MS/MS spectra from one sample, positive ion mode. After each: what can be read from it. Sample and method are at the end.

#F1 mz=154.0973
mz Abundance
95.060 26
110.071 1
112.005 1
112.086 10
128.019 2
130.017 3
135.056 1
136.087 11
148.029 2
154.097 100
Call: Likely formula C7H11N3O ([M+H]+, ion C7H12N3O+). This scan alone may not settle the call. RT = 0.3 min.
Chance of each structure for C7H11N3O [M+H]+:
N-Acetylhistamine, CC(=O)NCCc1c[nH]cn1: 0.33
not listed: 0.67
Peak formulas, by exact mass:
154.097 = C7H12N3O+ (precursor)
136.087 = C7H10N3+ loss of H2O
112.086 = C5H10N3+ loss of C2H2O
110.071 = C5H8N3+ loss of C2H4O
95.060 = C5H7N2+ loss of C2H5NO

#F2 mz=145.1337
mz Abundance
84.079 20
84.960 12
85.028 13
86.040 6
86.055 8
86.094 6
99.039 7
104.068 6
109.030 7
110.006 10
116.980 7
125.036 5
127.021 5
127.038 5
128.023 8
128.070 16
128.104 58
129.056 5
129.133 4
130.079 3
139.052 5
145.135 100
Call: Likely formula C7H16N2O ([M+H]+, ion C7H17N2O+). RT = 0.4 min

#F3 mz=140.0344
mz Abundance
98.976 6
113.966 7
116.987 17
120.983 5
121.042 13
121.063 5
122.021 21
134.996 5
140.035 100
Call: Tentative composition C6H6NO3+. RT = 0.5 min

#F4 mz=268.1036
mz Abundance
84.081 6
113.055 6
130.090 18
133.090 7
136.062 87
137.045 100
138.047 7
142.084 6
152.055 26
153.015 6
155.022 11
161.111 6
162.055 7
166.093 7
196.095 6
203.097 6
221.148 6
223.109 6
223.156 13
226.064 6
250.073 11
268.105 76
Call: Tentative composition C10H14N5O4+. RT = 0.5 min

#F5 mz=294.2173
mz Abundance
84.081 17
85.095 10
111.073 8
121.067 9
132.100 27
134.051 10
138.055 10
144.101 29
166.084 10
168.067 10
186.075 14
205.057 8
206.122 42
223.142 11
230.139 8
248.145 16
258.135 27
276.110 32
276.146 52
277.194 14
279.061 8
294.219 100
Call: Tentative composition C16H28N3O2+. This scan alone may not settle the call. RT = 0.7 min

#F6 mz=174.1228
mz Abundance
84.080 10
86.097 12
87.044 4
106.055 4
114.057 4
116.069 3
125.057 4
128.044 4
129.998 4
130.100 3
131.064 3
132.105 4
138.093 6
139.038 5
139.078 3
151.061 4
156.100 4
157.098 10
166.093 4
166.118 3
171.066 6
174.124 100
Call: Tentative composition C7H16N3O2+. This scan alone may not settle the call. RT = 0.8 min

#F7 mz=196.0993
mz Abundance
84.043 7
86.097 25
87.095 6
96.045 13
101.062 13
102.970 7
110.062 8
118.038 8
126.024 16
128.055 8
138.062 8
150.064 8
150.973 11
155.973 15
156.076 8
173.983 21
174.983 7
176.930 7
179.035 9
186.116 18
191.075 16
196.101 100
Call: Fragments with one fitting formula: 96.045 C5H6NO+, 86.097 C5H12N+. Commonly read as 86.097 (leucine or isoleucine immonium), though other structures fit. RT = 0.9 min

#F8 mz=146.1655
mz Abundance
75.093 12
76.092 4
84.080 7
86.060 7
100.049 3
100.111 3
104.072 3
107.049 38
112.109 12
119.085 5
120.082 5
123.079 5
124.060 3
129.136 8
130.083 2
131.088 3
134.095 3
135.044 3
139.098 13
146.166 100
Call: Tentative composition C7H20N3+. This scan alone may not settle the call. RT = 1.0 min

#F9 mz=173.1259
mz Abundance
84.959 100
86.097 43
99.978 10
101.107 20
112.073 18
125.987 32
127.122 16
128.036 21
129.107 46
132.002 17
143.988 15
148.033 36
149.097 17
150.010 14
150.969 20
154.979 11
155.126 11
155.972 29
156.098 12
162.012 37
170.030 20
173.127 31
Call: Fragments with one fitting formula: 101.107 C5H13N2+. RT = 1.1 min

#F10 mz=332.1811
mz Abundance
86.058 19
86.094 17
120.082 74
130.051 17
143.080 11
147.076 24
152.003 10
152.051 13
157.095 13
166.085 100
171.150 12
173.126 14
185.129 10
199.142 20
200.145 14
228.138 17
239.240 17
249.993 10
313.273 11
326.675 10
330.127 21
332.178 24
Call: Fragments with one fitting formula: 171.150 C9H19N2O+, 147.076 C5H11N2O3+. RT = 1.2 min

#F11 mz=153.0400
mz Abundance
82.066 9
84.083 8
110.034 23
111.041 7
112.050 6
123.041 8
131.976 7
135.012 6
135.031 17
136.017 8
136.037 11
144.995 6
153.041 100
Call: Likely formula C5H4N4O2 ([M+H]+, ion C5H5N4O2+). RT = 1.5 min

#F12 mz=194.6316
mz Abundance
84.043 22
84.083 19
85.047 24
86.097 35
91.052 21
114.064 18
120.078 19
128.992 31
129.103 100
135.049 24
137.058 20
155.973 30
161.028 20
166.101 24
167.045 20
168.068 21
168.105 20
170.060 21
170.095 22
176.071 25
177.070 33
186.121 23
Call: No confident match or formula. RT = 1.5 min

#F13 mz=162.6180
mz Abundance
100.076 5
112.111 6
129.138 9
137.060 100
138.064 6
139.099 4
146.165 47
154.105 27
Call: Unassigned. RT = 1.6 min

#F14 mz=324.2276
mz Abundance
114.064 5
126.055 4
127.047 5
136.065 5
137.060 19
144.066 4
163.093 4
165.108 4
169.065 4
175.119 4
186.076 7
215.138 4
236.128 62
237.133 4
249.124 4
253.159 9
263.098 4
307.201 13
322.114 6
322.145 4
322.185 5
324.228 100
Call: Tentative composition C17H30N3O3+. RT = 1.6 min.
Peak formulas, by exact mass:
324.228 = C17H30N3O3+ (precursor)
307.201 = C17H27N2O3+ loss of NH3
236.128 = C13H18NO3+ loss of C4H12N2
215.138 = C10H19N2O3+
169.065 = C12H9O+
144.066 = C6H10NO3+
137.060 = C8H9O2+
126.055 = C6H8NO2+

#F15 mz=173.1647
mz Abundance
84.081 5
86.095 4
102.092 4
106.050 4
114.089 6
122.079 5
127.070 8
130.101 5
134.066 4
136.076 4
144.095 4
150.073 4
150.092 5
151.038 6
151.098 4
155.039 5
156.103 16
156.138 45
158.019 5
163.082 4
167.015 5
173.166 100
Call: Likely formula C9H20N2O ([M+H]+, ion C9H21N2O+). RT = 1.6 min

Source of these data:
Sample origin: Mus musculus
Instrument: maXis
Extract: ethanol-water (9:1)
Strain: FVB
Method: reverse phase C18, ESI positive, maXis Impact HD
Time: 2-3 months
Treatment: normal chow diet
Material: feces
Antibiotics: none
Title: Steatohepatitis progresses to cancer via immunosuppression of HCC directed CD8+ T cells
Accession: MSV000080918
